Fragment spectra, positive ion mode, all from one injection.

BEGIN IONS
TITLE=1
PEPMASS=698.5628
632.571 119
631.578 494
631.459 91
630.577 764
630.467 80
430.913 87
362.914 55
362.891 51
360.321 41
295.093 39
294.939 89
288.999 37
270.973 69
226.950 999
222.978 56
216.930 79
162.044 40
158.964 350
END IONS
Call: Reads as inorganic or metal-containing ion. Confidence 0.80. Observed at 11.1 min.

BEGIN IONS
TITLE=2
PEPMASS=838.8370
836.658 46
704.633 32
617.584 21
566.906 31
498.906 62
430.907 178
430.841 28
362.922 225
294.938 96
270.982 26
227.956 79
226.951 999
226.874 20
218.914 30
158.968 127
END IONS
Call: Likely salt cluster ion: C12H8O20F6Na11+. Confidence 0.89. Observed at 10.6 min.

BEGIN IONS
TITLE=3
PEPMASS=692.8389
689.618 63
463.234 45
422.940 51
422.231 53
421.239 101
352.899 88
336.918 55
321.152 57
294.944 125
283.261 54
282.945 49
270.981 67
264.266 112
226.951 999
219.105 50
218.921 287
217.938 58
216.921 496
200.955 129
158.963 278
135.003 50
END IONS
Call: Reads as inorganic or metal-containing ion. Confidence 0.80. Observed at 10.8 min.

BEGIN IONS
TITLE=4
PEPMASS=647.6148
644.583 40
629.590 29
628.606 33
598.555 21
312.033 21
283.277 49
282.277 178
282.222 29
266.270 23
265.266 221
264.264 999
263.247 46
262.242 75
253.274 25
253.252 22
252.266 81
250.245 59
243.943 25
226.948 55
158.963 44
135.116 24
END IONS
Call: Composition C42H80NO3+; not identified further. What was isolated is the M+1 isotope of that ion. Observed at 10.8 min.

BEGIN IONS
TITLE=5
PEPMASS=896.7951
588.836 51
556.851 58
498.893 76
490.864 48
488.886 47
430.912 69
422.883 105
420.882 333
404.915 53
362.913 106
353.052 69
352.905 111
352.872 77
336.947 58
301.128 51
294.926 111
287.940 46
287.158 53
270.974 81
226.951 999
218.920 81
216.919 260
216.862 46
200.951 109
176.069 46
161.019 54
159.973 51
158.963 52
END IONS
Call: Likely salt cluster ion: C12H12O24ClNa14+. This scan alone may not settle the call. Confidence 0.84. Observed at 10.5 min.

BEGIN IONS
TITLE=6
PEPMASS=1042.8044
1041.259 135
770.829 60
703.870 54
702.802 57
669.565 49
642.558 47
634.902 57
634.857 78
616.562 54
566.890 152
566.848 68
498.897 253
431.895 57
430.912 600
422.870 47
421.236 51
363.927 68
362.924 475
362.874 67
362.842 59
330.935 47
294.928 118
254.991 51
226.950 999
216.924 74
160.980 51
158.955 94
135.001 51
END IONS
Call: Tentative composition C64H109NNaO8+. This ion alone may not settle the call. Some main peaks are unassigned, so the spectrum may be mixed. Observed at 10.8 min.

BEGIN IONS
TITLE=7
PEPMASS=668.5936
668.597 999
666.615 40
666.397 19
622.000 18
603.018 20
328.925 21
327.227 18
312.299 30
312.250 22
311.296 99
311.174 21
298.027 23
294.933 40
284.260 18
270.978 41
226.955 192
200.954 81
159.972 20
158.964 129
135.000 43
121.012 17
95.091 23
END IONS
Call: Reads as inorganic or metal-containing ion. Confidence 0.80. Observed at 10.6 min.

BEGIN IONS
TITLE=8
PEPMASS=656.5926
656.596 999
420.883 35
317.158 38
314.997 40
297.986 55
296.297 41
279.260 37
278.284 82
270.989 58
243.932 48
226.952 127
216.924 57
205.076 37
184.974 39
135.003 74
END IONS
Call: Composition C41H79NNaO3+; not identified further. This ion alone may not settle the call. Observed at 11.0 min.

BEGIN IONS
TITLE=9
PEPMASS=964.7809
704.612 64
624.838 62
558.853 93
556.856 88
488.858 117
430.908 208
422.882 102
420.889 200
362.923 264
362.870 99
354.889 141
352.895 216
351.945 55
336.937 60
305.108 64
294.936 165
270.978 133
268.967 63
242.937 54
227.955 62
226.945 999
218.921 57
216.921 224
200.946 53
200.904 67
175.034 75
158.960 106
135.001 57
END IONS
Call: Likely salt cluster ion: C13H13O26ClNa15+. This scan alone may not settle the call. Confidence 0.67. Observed at 10.5 min.

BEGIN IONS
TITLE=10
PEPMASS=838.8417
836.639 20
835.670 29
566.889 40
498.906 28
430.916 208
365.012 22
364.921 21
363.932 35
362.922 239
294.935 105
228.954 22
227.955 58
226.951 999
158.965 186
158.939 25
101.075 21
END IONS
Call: Likely salt cluster ion: C12H8O20F6Na11+. Confidence 0.89. Observed at 11.1 min.

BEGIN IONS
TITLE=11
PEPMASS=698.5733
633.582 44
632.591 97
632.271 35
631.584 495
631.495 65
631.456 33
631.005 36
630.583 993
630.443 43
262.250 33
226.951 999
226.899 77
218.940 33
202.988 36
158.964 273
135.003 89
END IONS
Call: Reads as inorganic or metal-containing ion. Confidence 0.80. Observed at 11.1 min.

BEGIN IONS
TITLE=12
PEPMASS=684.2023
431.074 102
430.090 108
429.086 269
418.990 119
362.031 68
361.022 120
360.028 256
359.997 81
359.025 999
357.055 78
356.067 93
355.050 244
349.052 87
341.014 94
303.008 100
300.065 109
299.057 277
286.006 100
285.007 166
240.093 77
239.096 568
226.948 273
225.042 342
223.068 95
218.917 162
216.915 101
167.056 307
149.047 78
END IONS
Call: Reads as siloxane background ion. Confidence 0.95. Observed at 10.3 min.

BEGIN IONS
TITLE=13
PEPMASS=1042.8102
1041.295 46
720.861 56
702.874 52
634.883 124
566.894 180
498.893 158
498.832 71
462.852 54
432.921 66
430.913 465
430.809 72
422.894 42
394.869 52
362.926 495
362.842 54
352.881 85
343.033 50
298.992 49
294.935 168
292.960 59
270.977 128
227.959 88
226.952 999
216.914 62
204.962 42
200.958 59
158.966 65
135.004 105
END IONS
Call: Likely salt cluster ion: C15H11O26F6Na14+. Confidence 0.94. Observed at 10.4 min.

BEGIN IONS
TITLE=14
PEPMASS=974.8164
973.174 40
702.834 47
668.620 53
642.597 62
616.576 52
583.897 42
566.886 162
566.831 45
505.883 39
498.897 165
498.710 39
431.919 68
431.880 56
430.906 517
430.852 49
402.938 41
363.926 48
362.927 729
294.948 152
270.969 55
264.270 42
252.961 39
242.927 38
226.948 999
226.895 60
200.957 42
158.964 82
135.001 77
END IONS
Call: Likely salt cluster ion: C14H14O28Na15+. Confidence 0.65. Observed at 10.9 min.

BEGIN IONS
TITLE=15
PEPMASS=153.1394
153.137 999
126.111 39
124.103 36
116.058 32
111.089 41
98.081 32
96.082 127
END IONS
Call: Composition C9H17N2+; not identified further. This scan alone may not settle the call. Observed at 10.7 min.

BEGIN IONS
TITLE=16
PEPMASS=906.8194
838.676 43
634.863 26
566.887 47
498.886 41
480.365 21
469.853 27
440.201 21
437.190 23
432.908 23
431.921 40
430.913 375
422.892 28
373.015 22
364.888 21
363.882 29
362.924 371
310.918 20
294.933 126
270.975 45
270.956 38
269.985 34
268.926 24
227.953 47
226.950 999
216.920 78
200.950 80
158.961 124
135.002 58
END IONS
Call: Likely salt cluster ion: C13H9O22F6Na12+. This scan alone may not settle the call. Confidence 0.76. Observed at 10.4 min.

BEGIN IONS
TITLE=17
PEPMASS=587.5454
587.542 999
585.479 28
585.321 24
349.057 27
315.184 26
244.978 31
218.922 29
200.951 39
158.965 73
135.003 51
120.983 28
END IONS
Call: Reads as inorganic or metal-containing ion. This scan alone may not settle the call. Confidence 0.78. Observed at 10.6 min.

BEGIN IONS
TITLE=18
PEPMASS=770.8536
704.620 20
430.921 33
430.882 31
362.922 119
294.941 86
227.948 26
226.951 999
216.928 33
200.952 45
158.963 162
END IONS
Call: Likely salt cluster ion: C11H7O18F6Na10+. Confidence 0.90. Observed at 10.5 min.

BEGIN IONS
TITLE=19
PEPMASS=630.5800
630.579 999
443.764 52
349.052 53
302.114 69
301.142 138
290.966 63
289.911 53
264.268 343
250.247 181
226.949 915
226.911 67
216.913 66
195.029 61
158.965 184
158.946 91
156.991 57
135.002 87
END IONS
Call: Tentative composition C41H76NO3+. This scan alone may not settle the call. Observed at 11.0 min.

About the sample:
Source given for the study: animalia
Instrument: maXis
Preparation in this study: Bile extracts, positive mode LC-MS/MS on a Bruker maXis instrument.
Method: positive mode LC-MS/MS, maXis
Material: bile
Data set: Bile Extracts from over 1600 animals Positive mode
Tags: Bile Acids, Animals, Bile Salts
